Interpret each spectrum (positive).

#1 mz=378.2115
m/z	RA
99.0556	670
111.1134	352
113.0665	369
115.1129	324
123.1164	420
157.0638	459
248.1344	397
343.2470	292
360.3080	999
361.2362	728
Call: By mass alone: 123.1164 C9H15+, 99.0556 C4H7N2O+. Elutes at 16.9 min.

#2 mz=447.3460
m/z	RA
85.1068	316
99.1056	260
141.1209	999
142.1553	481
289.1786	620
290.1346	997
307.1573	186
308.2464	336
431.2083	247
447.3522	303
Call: Ion formula probably C28H47O4+. Some main peaks are unassigned, so the spectrum may be mixed. Elutes at 17.0 min.

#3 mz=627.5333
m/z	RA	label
91.0538	158	C7H7+
95.0852	263	C7H11+
105.0696	139	C8H9+
109.1009	164	C8H13+
119.0853	196	C9H11+
133.1010	157	C10H13+
203.1792	195	C15H23+
341.3047	999	C21H41O3+
395.3151	102	C24H43O4+
627.5335	328	C41H71O4+ (precursor)
Call: Ion formula probably C41H71O4+. Elutes at 17.0 min.

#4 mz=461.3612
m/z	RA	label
95.0848	32
109.1011	33
137.0949	48	C9H13O+
149.0230	999	C8H5O3+
165.0906	69	C10H13O2+
177.0905	214	C11H13O2+
191.1442	32
255.1196	31
401.3741	52
429.3707	157
Call: Ion formula probably C29H49O4+. Likely class: Benzene and substituted derivatives. Elutes at 17.1 min.
Structure candidates for C29H48O4 [M+H]+, most likely first: 2-henicosoxycarbonylbenzoic acid, CCCCCCCCCCCCCCCCCCCCCOC(=O)c1ccccc1C(=O)O (0.13); 1-O-decyl 2-O-undecyl benzene-1,2-dicarboxylate, CCCCCCCCCCCOC(=O)c1ccccc1C(=O)OCCCCCCCCCC (0.11); 2-O-heptan-2-yl 1-O-tetradecyl benzene-1,2-dicarboxylate, CCCCCCCCCCCCCCOC(=O)c1ccccc1C(=O)OC(C)CCCCC (0.04); 1-O-octyl 2-O-tridecyl benzene-1,2-dicarboxylate, CCCCCCCCCCCCCOC(=O)c1ccccc1C(=O)OCCCCCCCC (0.04); not listed (0.68)

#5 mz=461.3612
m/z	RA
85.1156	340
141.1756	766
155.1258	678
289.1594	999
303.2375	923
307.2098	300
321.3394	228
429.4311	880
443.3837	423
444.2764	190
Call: Ion formula probably C29H49O4+. A better scan would help confirm this. Some main peaks are unassigned, so the spectrum may be mixed. Elutes at 17.1 min.

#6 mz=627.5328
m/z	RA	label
91.0538	173	C7H7+
93.0695	99	C7H9+
95.0851	292	C7H11+
105.0695	146	C8H9+
109.1009	179	C8H13+
119.0852	230	C9H11+
133.1009	171	C10H13+
203.1791	195	C15H23+
341.3045	999	C21H41O3+
627.5334	363	C41H71O4+ (precursor)
Call: Ion formula probably C41H71O4+. Elutes at 17.1 min.

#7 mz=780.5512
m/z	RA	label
184.0853	999
596.5764	69	C41H74NO+
597.6743	26
719.6642	41
720.6061	424
721.6083	141
Call: Ion formula probably C44H79NO8P+. Elutes at 17.3 min.

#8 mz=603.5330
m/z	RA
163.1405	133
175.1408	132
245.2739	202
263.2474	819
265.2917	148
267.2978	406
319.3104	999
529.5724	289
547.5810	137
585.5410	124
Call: The ion is C39H71O4+. A better scan would help confirm this. Elutes at 17.3 min.

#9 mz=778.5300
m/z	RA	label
146.9816	560	C2H5NaO4P+
184.0731	26
463.2211	33
573.4863	312
595.4688	999
719.4609	464	C39H69NaO8P+ (C3H9N lost)
778.5339	240	C42H78NNaO8P+ (precursor)
Call: Ion formula probably C42H78NNaO8P+. Likely class: Glycerophospholipids. Elutes at 17.6 min.

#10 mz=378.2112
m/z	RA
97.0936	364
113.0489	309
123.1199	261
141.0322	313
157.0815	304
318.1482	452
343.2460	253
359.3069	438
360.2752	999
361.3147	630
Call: Unknown. Elutes at 17.8 min.

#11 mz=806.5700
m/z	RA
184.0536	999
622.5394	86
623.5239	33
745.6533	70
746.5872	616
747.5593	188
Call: Ion formula probably C46H81NO8P+. A better scan would help confirm this. Elutes at 17.9 min.

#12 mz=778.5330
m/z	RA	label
146.9818	842	C2H5NaO4P+
184.0733	72
313.2738	57	C19H37O3+
463.2218	64	C23H37NaO6P+
573.4876	298	C37H65O4+
574.4914	84
595.4697	999
596.4731	285
719.4625	159	C39H69NaO8P+ (C3H9N lost)
720.4669	51
Call: Ion formula probably C42H78NNaO8P+. Likely class: Glycerophospholipids. Elutes at 17.9 min.

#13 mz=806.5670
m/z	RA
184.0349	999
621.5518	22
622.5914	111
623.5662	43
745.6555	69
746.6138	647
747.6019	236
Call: Ion formula probably C46H81NO8P+. Elutes at 18.0 min.

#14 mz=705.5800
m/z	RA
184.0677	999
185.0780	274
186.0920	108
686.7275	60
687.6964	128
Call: Ion formula probably C40H82O7P+. A better scan would help confirm this. Some main peaks are unassigned, so the spectrum may be mixed. Elutes at 18.2 min.

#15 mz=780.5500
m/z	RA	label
99.9270	28
146.9815	653	C2H5NaO4P+
459.1926	29
505.9380	27
547.0725	33
563.6402	28
575.5023	334	C37H67O4+
597.4836	999
721.4766	573	C39H71NaO8P+ (C3H9N lost)
780.5491	366	C42H80NNaO8P+ (precursor)
Call: Ion C42H80NNaO8P+, likely [M+Na]+ of C42H80NO8P; structure open. Elutes at 19.0 min.

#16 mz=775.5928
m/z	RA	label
146.9816	999
184.0732	29
225.2209	24
272.2961	28
427.2213	22
474.2962	62	C24H45NO6P+
570.5463	539	C35H72NO4+
592.5281	758	C37H70NO4+
716.5204	218	C39H75NO8P+ (C3H9N lost)
775.5944	82	C42H84N2O8P+ (precursor)
Call: Ion formula probably C42H84N2O8P+. A better scan would help confirm this. Elutes at 19.4 min.

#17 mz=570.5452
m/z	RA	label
95.0851	392	C7H11+
97.1011	93	C7H13+
109.1008	262	C8H13+
121.1009	184	C9H13+
123.1166	141	C9H15+
135.1165	185	C10H15+
225.2209	179	C15H29O+
254.2854	97
272.2958	221
570.5458	999	C35H72NO4+ (precursor)
Call: Ion formula probably C35H72NO4+. A better scan would help confirm this. Elutes at 19.9 min.

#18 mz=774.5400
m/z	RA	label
184.0582	702
185.0396	139
385.2697	311	C18H42O6P+
390.2745	999	C20H41NO4P+
391.0258	22
649.6192	66
650.5968	43
715.6937	33
756.5916	197
Call: Ion formula probably C45H77NO7P+. Likely class: Glycerophospholipids. Elutes at 19.9 min.

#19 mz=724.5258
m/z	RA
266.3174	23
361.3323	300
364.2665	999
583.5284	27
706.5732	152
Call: Ion formula probably C41H75NO7P+. A better scan would help confirm this. Elutes at 20.2 min.

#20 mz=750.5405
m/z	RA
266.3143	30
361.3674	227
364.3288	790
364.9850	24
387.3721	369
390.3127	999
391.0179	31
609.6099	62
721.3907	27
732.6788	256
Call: Ion formula probably C43H77NO7P+. A better scan would help confirm this. Elutes at 20.3 min.

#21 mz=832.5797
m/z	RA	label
146.9816	392	C2H5NaO4P+
341.3045	75	C21H41O3+
489.2367	40
627.5337	146	C41H71O4+
649.5154	999
773.5074	169	C43H75NaO8P+ (C3H9N lost)
832.5810	43	C46H84NNaO8P+ (precursor)
Call: A weak lead: PC 38:4, C46H84NO8P, [M+Na]+. Elutes at 20.7 min.

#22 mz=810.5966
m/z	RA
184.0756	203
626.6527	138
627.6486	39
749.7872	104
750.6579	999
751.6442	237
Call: Ion formula probably C46H85NO8P+. A better scan would help confirm this. Some main peaks are unassigned, so the spectrum may be mixed. Elutes at 20.9 min.

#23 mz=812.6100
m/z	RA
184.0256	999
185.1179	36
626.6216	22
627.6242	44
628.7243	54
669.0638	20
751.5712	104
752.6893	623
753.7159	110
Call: The ion is C46H87NO8P+. A better scan would help confirm this. Elutes at 20.9 min.

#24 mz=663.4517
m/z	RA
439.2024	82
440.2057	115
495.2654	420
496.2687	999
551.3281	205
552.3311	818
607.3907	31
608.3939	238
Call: [M+H]+ of C42H63O4P, probably Tris(2,4-di-tert-butylphenyl)phosphate, CC(C)(C)c1ccc(OP(=O)(Oc2ccc(C(C)(C)C)cc2C(C)(C)C)Oc2ccc(C(C)(C)C)cc2C(C)(C)C)c(C(C)(C)C)c1. Elutes at 21.2 min.

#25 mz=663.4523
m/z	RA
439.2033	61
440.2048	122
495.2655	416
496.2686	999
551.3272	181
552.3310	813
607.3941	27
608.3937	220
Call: [M+H]+ of C42H63O4P, probably Tris(2,4-di-tert-butylphenyl)phosphate, CC(C)(C)c1ccc(OP(=O)(Oc2ccc(C(C)(C)C)cc2C(C)(C)C)Oc2ccc(C(C)(C)C)cc2C(C)(C)C)c(C(C)(C)C)c1. Elutes at 21.3 min.

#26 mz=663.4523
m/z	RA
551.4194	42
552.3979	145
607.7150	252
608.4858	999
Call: The ion is C42H64O4P+. A better scan would help confirm this. Elutes at 21.3 min.

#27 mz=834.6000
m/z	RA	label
146.9817	420	C2H5NaO4P+
491.2522	32
629.5495	229	C41H73O4+
651.5311	999
775.5234	582	C43H77NaO8P+ (C3H9N lost)
834.5980	331	C46H86NNaO8P+ (precursor)
Call: Ion formula probably C46H86NNaO8P+. Likely class: Glycerophospholipids. Elutes at 21.4 min.

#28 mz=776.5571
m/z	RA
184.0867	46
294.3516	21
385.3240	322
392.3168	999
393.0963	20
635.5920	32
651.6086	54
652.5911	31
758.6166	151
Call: Ion formula probably C45H79NO7P+. A better scan would help confirm this. Elutes at 21.5 min.

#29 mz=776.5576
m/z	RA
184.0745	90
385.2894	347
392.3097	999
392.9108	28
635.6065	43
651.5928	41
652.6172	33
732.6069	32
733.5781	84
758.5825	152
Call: The ion is C45H79NO7P+. A better scan would help confirm this. Elutes at 21.7 min.

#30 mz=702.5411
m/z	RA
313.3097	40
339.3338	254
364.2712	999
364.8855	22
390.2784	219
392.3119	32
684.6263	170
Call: Ion formula probably C39H77NO7P+. Elutes at 21.8 min.

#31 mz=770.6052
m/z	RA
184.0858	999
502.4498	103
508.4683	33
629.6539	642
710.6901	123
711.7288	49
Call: Ion formula probably C44H85NO7P+. A better scan would help confirm this. Elutes at 21.9 min.

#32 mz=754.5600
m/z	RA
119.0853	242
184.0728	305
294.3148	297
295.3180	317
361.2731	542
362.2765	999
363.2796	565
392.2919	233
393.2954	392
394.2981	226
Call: By mass alone: 119.0853 C9H11+. Elutes at 21.9 min.

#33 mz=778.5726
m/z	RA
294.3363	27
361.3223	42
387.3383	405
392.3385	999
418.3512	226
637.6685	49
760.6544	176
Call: The ion is C45H81NO7P+. A better scan would help confirm this. Elutes at 22.0 min.

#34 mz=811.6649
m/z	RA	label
184.0869	999	C13H12O+•
627.5616	30
628.5406	20
751.5707	257
752.5731	132
793.7000	238
Call: Ion C47H92N2O6P+, likely [M+H]+ of C47H91N2O6P; structure open. Likely class: Sphingolipids. A better scan would help confirm this. Elutes at 22.2 min.

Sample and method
Species: Homo sapiens
MS platform: LTQ Velos ETD
This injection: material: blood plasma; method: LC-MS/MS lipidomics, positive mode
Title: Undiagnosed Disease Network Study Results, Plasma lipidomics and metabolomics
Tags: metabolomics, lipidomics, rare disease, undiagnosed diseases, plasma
